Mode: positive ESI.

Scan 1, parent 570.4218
strong (>30%): 227.201
medium (5-30%): 89.060 133.086 228.204
weak (<5%): 57.071 69.071 71.086 81.071 83.086 95.086 97.065 109.102 121.102 123.042 123.081 123.117 177.113 371.227
Assignment: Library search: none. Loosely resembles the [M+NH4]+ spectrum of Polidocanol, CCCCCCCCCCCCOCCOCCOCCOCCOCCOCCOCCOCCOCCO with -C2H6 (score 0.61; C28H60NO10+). Formula: undetermined. Low-mass fragments fit 89.060 C4H9O2+. Commonly read as 89.060 (polyethylene glycol unit), though other structures fit. It comes off at 10.8 min.

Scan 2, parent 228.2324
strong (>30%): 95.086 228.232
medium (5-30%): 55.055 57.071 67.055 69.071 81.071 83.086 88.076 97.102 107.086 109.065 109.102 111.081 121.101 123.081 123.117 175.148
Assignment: Ion formula probably C14H30NO+. Estimated probability 0.82. It comes off at 10.9 min.
Annotated peaks: 55.055 C4H7+ | 57.071 C4H9+ | 67.055 C5H7+ | 69.071 C5H9+ | 81.071 C6H9+ | 83.086 C6H11+ | 88.076 C4H10NO+ | 95.086 C7H11+ | 97.102 C7H13+ | 107.086 C8H11+ | 109.102 C8H13+ | 111.081 C7H11O+ | 228.232 C14H30NO+ precursor

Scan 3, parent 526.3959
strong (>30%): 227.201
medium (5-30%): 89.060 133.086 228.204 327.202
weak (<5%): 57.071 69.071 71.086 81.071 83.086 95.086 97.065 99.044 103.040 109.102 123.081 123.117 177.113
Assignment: Likely CCCCCCCCCCCC(=O)OCCOCCOCCOCCOCCOCCOCCO or a close isomer (C26H52O9, [M+NH4]+). Likely class: Fatty Acyls. Estimated probability 0.71. It comes off at 11.0 min.
Annotated peaks: 89.060 C4H9O2+ | 133.086 C6H13O3+ | 227.201 C14H27O2+ | 327.202 C14H31O8+
Ranked candidates for C26H52O9 [M+NH4]+: CCCCCCCCCCCC(=O)OCCOCCOCCOCCOCCOCCOCCO (71%) | none of these (29%)

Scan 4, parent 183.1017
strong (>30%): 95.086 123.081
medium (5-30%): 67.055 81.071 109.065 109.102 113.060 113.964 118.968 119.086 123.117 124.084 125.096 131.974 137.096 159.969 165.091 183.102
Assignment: C10H15O3+; most likely C10H14O3 as [M+H]+. No structure assigned. Estimated probability 0.84. It comes off at 11.0 min.
Annotated peaks: 67.055 C5H7+ | 81.071 C6H9+ | 95.086 C7H11+ (loss of C3H4O3) | 109.065 C7H9O+ (loss of C3H6O2) | 109.102 C8H13+ (loss of C2H2O3) | 113.060 C6H9O2+ (loss of C4H6O) | 119.086 C9H11+ (loss of CH2O2 + H2O) | 165.091 C10H13O2+ (loss of H2O) | 183.102 C10H15O3+ precursor

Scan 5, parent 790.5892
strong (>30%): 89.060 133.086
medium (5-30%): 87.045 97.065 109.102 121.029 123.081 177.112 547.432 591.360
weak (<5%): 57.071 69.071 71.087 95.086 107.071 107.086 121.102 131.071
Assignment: Ion formula probably C39H84NO14+. Estimated probability 0.58. It comes off at 11.0 min.
Annotated peaks: 57.071 C4H9+ | 69.071 C5H9+ | 71.087 C5H11+ | 87.045 C4H7O2+ | 89.060 C4H9O2+ | 95.086 C7H11+ | 97.065 C6H9O+ | 107.071 C4H11O3+ | 107.086 C8H11+ | 109.102 C8H13+ | 121.029 C7H5O2+ | 131.071 C6H11O3+ | 133.086 C6H13O3+ | 177.112 C8H17O4+ | 591.360 C26H55O14+
Ranked candidates for C39H80O14 [M+NH4]+: CCCCCCCCCCCCCOCCOCCOCCOCCOCCOCCOCCOCCOCCOCCOCCOCCOCCO (47%) | none of these (53%)

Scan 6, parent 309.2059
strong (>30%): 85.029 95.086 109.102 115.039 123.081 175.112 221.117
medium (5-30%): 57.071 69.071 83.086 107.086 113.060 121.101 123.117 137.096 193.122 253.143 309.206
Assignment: C18H29O4+; most likely C18H28O4 as [M+H]+. No structure assigned. Estimated probability 0.76. It comes off at 11.1 min.
Annotated peaks: 57.071 C4H9+ | 69.071 C5H9+ | 83.086 C6H11+ | 85.029 C4H5O2+ | 95.086 C7H11+ | 107.086 C8H11+ | 109.102 C8H13+ | 113.060 C6H9O2+ | 115.039 C5H7O3+ | 175.112 C12H15O+ | 193.122 C12H17O2+ | 221.117 C13H17O3+ (loss of C5H12O) | 253.143 C14H21O4+ (loss of C4H8) | 309.206 C18H29O4+ precursor

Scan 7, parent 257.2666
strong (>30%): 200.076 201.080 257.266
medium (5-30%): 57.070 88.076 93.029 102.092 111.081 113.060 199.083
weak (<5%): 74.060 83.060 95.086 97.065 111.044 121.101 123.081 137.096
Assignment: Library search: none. Formula: undetermined. Low-mass fragments fit 57.070 C4H9+. It comes off at 11.2 min.

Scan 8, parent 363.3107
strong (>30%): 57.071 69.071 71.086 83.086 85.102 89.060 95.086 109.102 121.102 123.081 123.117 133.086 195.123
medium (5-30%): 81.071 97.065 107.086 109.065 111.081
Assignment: [M+H]+ of C20H42O5; a weak lead is 3,6,9,12-Tetraoxatetracosan-1-ol, CCCCCCCCCCCCOCCOCCOCCOCCO or something close to it. Likely class: Organooxygen compounds. Estimated probability 0.61. It comes off at 11.2 min.
Annotated peaks: 57.071 C4H9+ | 69.071 C5H9+ | 71.086 C5H11+ | 81.071 C6H9+ | 83.086 C6H11+ | 85.102 C6H13+ | 95.086 C7H11+ | 97.065 C6H9O+ | 107.086 C8H11+ | 109.065 C7H9O+ | 109.102 C8H13+ | 111.081 C7H11O+ | 195.123 C8H19O5+
Ranked candidates for C20H42O5 [M+H]+: 3,6,9,12-Tetraoxatetracosan-1-ol, CCCCCCCCCCCCOCCOCCOCCOCCO (61%) | 2-[2-[2-[2-(3-methylundecoxy)ethoxy]ethoxy]ethoxy]ethanol, CCCCCCCCC(C)CCOCCOCCOCCOCCO (4%) | 2-[2-[2-[2-(5-methylundecoxy)ethoxy]ethoxy]ethoxy]ethanol, CCCCCCC(C)CCCCOCCOCCOCCOCCO (3%) | none of these (32%)

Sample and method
Instrument: Q Exactive
Run type: blank
Method: Pos mode, MS2
Title: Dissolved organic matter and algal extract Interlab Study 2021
Tags: Marine water, Phytoplankton
